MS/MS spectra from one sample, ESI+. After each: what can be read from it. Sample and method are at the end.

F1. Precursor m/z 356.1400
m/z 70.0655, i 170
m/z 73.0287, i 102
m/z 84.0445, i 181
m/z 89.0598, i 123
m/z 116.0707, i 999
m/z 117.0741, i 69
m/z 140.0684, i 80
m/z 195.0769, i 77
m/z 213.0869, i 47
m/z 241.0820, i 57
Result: Small ions: 116.0707 C5H10NO2+, 89.0598 C4H9O2+, 84.0445 C4H6NO+, 73.0287 C3H5O2+, 70.0655 C4H8N+. Possible markers: 84.0445 (glutamate or glutamine fragment), 70.0655 (proline immonium). No formula scored well. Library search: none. RT = 47 s

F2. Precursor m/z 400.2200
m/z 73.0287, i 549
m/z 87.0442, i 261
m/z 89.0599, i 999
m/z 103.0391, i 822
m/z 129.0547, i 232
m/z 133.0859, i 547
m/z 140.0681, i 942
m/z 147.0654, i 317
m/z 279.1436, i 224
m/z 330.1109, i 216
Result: Likely formula C16H30O10 ([M+NH4]+, ion C16H34NO10+). RT = 105 s.
Fragment ions: 73.0287 C3H5O2+ | 87.0442 C4H7O2+ | 89.0599 C4H9O2+ | 103.0391 C4H7O3+ | 129.0547 C6H9O3+ | 133.0859 C6H13O3+ | 147.0654 C6H11O4+ | 279.1436 C12H23O7+ loss of C4H11NO3

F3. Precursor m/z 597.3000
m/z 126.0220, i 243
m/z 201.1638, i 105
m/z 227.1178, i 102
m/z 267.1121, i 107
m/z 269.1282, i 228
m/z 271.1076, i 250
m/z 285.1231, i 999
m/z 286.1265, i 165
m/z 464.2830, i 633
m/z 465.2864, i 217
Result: No formula scored well. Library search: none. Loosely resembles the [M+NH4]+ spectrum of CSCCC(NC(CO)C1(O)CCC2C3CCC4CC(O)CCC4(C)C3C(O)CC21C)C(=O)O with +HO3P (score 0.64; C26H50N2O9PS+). RT = 167 s

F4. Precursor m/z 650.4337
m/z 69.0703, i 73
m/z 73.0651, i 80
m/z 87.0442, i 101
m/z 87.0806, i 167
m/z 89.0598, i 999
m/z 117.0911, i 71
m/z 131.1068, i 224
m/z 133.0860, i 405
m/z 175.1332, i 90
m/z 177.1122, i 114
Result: Likely formula C29H60O14 ([M+NH4]+, ion C29H64NO14+). Class: Organooxygen compounds. RT = 158 s.
Fragment ions: 69.0703 C5H9+ | 73.0651 C4H9O+ | 87.0442 C4H7O2+ | 87.0806 C5H11O+ | 89.0598 C4H9O2+ | 117.0911 C6H13O2+ | 131.1068 C7H15O2+ | 133.0860 C6H13O3+ | 175.1332 C9H19O3+ | 177.1122 C8H17O4+
Ranked candidates for C29H60O14 [M+NH4]+: CCCOCCOCCOCCOCCOCCOCCOCCOCCOCCOCCOCCOCCOCCO (in silico): 0.09 | CC(C)OCCOCCOCCOCCOCCOCCOCCOCCOCCOCCOCCOCCOCCO (in silico): 0.06 | none of these: 0.85

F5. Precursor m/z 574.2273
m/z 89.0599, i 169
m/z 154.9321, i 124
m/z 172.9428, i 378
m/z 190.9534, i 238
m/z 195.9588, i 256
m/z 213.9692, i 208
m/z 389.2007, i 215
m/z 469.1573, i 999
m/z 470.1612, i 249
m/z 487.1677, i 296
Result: Small ions: 89.0599 C4H9O2+. Possible markers: 89.0599 (polyethylene glycol unit). No formula scored well. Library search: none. RT = 156 s

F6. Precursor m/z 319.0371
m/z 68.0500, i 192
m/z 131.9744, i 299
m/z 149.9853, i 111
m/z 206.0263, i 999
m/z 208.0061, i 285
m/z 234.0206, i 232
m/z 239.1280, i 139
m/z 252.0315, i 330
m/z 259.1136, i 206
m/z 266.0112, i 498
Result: Small ions: 68.0500 C4H6N+. Tentative formulas, best first: C14H11N2O5S+, score 0.09. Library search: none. RT = 72 s

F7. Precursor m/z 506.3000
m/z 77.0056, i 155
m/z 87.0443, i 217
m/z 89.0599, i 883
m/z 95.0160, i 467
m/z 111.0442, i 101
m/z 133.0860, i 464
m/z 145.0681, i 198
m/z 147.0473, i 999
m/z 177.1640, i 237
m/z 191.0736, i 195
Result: Small ions: 89.0599 C4H9O2+, 87.0443 C4H7O2+. Possible markers: 89.0599 (polyethylene glycol unit). No formula scored well. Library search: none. RT = 127 s

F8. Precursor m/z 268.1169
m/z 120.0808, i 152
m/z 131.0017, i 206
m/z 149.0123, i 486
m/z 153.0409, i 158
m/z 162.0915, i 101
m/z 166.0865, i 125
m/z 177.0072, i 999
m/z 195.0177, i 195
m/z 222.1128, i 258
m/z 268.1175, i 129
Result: Tentative composition C13H18NO5+. A better scan would help confirm this. Much of the strong signal is not assigned to this ion. RT = 34 s

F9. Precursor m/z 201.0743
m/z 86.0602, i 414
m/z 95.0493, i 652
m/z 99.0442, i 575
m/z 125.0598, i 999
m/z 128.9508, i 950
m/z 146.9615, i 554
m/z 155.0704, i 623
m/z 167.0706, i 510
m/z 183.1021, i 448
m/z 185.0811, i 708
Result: Tentative composition C9H13O5+. Another ion of the same compound would help confirm this. RT = 50 s

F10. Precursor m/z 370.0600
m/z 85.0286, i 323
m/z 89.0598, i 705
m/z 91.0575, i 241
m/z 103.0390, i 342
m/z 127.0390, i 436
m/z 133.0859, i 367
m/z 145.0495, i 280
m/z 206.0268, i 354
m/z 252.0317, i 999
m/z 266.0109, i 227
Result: Likely metal adduct ion. RT = 71 s

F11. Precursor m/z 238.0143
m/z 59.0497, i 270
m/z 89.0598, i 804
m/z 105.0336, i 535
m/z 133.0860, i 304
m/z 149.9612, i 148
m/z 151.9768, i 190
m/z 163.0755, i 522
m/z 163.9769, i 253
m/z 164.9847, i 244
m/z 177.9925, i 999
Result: Likely iron adduct ion: FeC6H14O6+. RT = 23 s

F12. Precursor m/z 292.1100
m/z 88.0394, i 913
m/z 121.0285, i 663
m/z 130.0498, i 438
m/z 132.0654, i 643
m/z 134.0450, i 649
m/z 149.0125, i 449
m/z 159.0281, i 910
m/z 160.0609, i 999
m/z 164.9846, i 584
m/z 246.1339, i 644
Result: Small ions: 132.0654 C5H10NO3+, 88.0394 C3H6NO2+. No formula scored well. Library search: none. RT = 22 s

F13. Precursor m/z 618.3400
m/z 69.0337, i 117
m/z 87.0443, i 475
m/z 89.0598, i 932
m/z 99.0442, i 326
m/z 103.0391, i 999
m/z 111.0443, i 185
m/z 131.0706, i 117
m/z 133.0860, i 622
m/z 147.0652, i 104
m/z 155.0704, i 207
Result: Small ions: 103.0391 C4H7O3+, 89.0598 C4H9O2+, 87.0443 C4H7O2+. Possible markers: 89.0598 (polyethylene glycol unit). Tentative formulas, best first: C30H53NO10P+, score 0.18. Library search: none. RT = 125 s

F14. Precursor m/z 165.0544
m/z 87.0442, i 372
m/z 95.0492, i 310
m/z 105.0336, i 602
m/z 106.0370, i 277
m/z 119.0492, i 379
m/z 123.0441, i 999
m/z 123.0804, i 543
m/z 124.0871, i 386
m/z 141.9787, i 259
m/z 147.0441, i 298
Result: Losses from the precursor: H2O to 147.0441, C2H2O to 123.0441, CH2O2 to 119.0492, C2H4O2 to 105.0336. Small ions: 87.0442 C4H7O2+. No formula scored well. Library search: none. RT = 75 s

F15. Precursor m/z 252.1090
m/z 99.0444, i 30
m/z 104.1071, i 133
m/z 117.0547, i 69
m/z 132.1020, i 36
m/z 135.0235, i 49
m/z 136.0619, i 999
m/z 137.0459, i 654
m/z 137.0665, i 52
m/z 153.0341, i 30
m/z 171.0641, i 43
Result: [M+H]+ of C10H13N5O3; best candidate, uncertain: Deoxyadenosine, Nc1ncnc2c1ncn2C1CC(O)C(CO)O1. RT = 25 s.
Fragment ions: 117.0547 C5H9O3+ loss of C5H5N5 | 136.0619 C5H6N5+ loss of C5H8O3 | 137.0459 C5H5N4O+ loss of C5H9NO2
Ranked candidates for C10H13N5O3 [M+H]+: Deoxyadenosine, Nc1ncnc2c1ncn2C1CC(O)C(CO)O1: 0.58 | 5'-deoxyadenosine, CC1OC(n2cnc3c(N)ncnc32)C(O)C1O: 0.04 | cordycepin, Nc1ncnc2c1ncn2C1OC(CO)CC1O: 0.04 | none of these: 0.34

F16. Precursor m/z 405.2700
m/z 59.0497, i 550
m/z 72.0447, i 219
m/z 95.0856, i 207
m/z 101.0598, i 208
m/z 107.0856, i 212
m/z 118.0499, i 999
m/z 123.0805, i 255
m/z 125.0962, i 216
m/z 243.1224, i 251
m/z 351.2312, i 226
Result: Small ions: 118.0499 C4H8NO3+, 107.0856 C8H11+, 95.0856 C7H11+, 72.0447 C3H6NO+, 59.0497 C3H7O+. No formula scored well. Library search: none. RT = 157 s

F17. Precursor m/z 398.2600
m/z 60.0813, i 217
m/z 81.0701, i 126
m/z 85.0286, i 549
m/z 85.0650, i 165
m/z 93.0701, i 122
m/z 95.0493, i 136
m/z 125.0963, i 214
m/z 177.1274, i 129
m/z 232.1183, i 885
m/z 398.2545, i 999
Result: Small ions: 93.0701 C7H9+, 85.0286 C4H5O2+, 81.0701 C6H9+, 60.0813 C3H10N+. Possible markers: 85.0286 (the acylcarnitine marker). No formula scored well. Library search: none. RT = 157 s

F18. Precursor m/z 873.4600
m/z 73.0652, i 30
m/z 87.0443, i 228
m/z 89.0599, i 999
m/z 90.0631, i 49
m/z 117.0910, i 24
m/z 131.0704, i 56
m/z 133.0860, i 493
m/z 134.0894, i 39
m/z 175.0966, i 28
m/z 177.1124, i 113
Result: Small ions: 89.0599 C4H9O2+, 87.0443 C4H7O2+. Possible markers: 89.0599 (polyethylene glycol unit). No formula scored well. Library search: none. RT = 138 s

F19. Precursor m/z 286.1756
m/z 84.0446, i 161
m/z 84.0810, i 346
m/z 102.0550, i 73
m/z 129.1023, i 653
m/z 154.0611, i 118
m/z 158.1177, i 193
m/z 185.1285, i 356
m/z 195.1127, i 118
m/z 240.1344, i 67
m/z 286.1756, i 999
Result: Likely formula C13H23N3O4 ([M+H]+, ion C13H24N3O4+). Class: Carboxylic acids and derivatives. A better scan would help confirm this. RT = 33 s.
Fragment ions: 84.0446 C4H6NO+ | 84.0810 C5H10N+ | 102.0550 C4H8NO2+ loss of C9H16N2O2 | 129.1023 C6H13N2O+ loss of C7H11NO3 | 154.0611 C6H8N3O2+ loss of C7H16O2 | 158.1177 C8H16NO2+ loss of C5H8N2O2 | 185.1285 C9H17N2O2+ loss of C4H7NO2 | 195.1127 C10H15N2O2+ loss of C3H9NO2 | 240.1344 C11H18N3O3+ loss of C2H6O | 286.1756 C13H24N3O4+ precursor
Ranked candidates for C13H23N3O4 [M+H]+: Ala-Val-Pro, CC(N)C(=O)NC(C(=O)N1CCCC1C(=O)O)C(C)C: 0.42 | Val-Ala-Pro, CC(NC(=O)C(N)C(C)C)C(=O)N1CCCC1C(=O)O: 0.03 | CC(C)CC(N)C(=O)NCC(=O)N1CCCC1C(=O)O: 0.03 | none of these: 0.52

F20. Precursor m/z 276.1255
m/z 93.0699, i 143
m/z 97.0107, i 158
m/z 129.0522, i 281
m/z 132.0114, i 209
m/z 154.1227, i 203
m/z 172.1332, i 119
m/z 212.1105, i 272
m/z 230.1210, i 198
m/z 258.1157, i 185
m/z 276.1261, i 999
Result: Composition C12H22NO4S+; not identified further. Class: Carboxylic acids and derivatives. RT = 121 s.
Fragment ions: 93.0699 C7H9+ loss of C5H13NO4S | 97.0107 C5H5S+ loss of C7H17NO4 | 132.0114 C4H6NO2S+ loss of C8H16O2 | 154.1227 C9H16NO+ loss of C3H6O3S | 172.1332 C9H18NO2+ loss of C3H4O2S | 212.1105 C11H18NOS+ loss of CH2O2 + H2O | 230.1210 C11H20NO2S+ loss of CH2O2 | 258.1157 C12H20NO3S+ loss of H2O | 276.1261 C12H22NO4S+ precursor

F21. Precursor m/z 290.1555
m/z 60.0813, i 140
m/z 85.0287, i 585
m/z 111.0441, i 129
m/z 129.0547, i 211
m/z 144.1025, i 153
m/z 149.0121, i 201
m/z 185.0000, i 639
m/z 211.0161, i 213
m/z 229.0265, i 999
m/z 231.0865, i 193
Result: Small ions: 144.1025 C7H14NO2+, 85.0287 C4H5O2+, 60.0813 C3H10N+. Possible markers: 85.0287 (the acylcarnitine marker). No formula scored well. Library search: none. RT = 35 s

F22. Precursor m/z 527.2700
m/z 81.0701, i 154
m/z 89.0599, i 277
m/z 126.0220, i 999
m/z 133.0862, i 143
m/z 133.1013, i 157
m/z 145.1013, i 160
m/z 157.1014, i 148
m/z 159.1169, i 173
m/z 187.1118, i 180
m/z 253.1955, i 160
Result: Small ions: 159.1169 C12H15+, 157.1014 C12H13+, 145.1013 C11H13+, 133.1013 C10H13+, 89.0599 C4H9O2+, 81.0701 C6H9+. Possible markers: 89.0599 (polyethylene glycol unit). No formula scored well. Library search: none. RT = 158 s

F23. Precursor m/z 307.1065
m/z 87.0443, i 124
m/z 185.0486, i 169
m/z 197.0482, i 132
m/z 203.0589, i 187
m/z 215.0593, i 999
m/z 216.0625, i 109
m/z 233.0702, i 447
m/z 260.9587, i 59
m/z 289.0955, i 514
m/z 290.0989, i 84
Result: Losses from the precursor: H2O to 289.0955. Small ions: 87.0443 C4H7O2+. No formula scored well. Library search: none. RT = 44 s

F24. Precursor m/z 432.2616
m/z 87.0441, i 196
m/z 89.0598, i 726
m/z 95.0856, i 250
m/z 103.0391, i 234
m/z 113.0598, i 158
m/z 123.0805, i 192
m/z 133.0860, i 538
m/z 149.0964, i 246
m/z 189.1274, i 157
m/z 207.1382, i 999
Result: Tentative composition C21H38NO8+. A better scan would help confirm this. RT = 108 s.
Fragment ions: 87.0441 C4H7O2+ | 89.0598 C4H9O2+ | 95.0856 C7H11+ | 103.0391 C4H7O3+ | 113.0598 C6H9O2+ | 123.0805 C8H11O+ | 133.0860 C6H13O3+ | 149.0964 C10H13O+ | 189.1274 C13H17O+ | 207.1382 C13H19O2+

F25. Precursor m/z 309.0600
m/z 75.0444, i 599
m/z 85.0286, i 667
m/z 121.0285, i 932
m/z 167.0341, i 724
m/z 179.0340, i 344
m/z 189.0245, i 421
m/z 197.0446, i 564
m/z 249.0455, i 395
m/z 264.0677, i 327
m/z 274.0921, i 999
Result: Tentative composition C14H13O8+. RT = 17 s

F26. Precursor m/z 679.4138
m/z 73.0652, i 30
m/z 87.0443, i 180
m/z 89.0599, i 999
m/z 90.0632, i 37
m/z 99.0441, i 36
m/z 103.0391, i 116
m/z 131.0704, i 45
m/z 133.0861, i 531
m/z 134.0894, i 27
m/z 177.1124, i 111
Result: Likely HO-PEG15-OH, OCCOCCOCCOCCOCCOCCOCCOCCOCCOCCOCCOCCOCCOCCOCCO (C30H62O16, [M+H]+). Class: Organooxygen compounds. RT = 133 s.
Fragment ions: 87.0443 C4H7O2+ | 89.0599 C4H9O2+ (*CCOCCO) | 103.0391 C4H7O3+ | 131.0704 C6H11O3+ | 133.0861 C6H13O3+ (*CCOCCOCCO) | 177.1124 C8H17O4+ (*CCOCCOCCOCCO)
Ranked candidates for C30H62O16 [M+H]+: HO-PEG15-OH, OCCOCCOCCOCCOCCOCCOCCOCCOCCOCCOCCOCCOCCOCCOCCO: 0.86 | none of these: 0.14

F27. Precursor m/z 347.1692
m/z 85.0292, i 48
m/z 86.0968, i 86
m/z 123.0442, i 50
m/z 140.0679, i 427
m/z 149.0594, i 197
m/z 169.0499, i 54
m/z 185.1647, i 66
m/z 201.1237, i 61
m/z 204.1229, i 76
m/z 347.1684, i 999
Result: Small ions: 86.0968 C5H12N+, 85.0292 C4H5O2+. Possible markers: 86.0968 (leucine or isoleucine immonium). No formula scored well. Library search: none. RT = 42 s

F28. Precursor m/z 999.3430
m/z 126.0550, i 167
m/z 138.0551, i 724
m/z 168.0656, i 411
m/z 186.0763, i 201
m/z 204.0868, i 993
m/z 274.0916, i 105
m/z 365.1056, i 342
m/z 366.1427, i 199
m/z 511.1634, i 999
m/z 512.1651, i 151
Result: Composition C37H63N2O29+; not identified further. Class: Organooxygen compounds. A better scan would help confirm this. RT = 18 s.
Fragment ions: 126.0550 C6H8NO2+ | 138.0551 C7H8NO2+ | 168.0656 C8H10NO3+ | 186.0763 C8H12NO4+ | 204.0868 C8H14NO5+ | 274.0916 C11H16NO7+

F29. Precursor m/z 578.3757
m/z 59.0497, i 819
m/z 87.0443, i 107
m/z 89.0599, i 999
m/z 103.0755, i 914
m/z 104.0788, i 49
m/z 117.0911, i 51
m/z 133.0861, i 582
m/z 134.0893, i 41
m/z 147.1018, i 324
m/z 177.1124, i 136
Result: Likely COCCOCCOCCOCCOCCOCCOCCOCCOCCOCCOCCOCCO (C25H52O13, [M+NH4]+). Class: Organooxygen compounds. RT = 135 s.
Fragment ions: 59.0497 C3H7O+ | 87.0443 C4H7O2+ | 89.0599 C4H9O2+ | 103.0755 C5H11O2+ (*CCOCCOC) | 117.0911 C6H13O2+ | 133.0861 C6H13O3+ | 147.1018 C7H15O3+ (*CCOCCOCCOC) | 177.1124 C8H17O4+
Ranked candidates for C25H52O13 [M+NH4]+: COCCOCCOCCOCCOCCOCCOCCOCCOCCOCCOCCOCCO: 0.73 | none of these: 0.27

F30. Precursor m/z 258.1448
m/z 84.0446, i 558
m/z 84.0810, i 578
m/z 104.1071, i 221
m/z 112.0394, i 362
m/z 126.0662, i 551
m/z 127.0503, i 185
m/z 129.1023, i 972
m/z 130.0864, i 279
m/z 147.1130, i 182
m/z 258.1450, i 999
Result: Likely formula C11H19N3O4 ([M+H]+, ion C11H20N3O4+). Class: Carboxylic acids and derivatives. RT = 21 s.
Fragment ions: 84.0446 C4H6NO+ loss of C7H14N2O3 | 84.0810 C5H10N+ loss of C6H10N2O4 | 104.1071 C5H14NO+ loss of C6H6N2O3 | 112.0394 C5H6NO2+ loss of C6H14N2O2 | 126.0662 C5H8N3O+ loss of C6H12O3 | 127.0503 C5H7N2O2+ loss of C6H13NO2 | 129.1023 C6H13N2O+ loss of C5H7NO3 | 130.0864 C6H12NO2+ loss of C5H8N2O2 | 147.1130 C6H15N2O2+ loss of C5H5NO2 | 258.1450 C11H20N3O4+ precursor
Ranked candidates for C11H19N3O4 [M+H]+: PyroGlu-Lys, NCCCCC(NC(=O)C1CCC(=O)N1)C(=O)O: 0.44 | none of these: 0.56

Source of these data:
Organism: Homo sapiens
Instrument: Q Exactive
Material: feces
Method: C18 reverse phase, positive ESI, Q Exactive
Extract: ethanol-water (9:1)
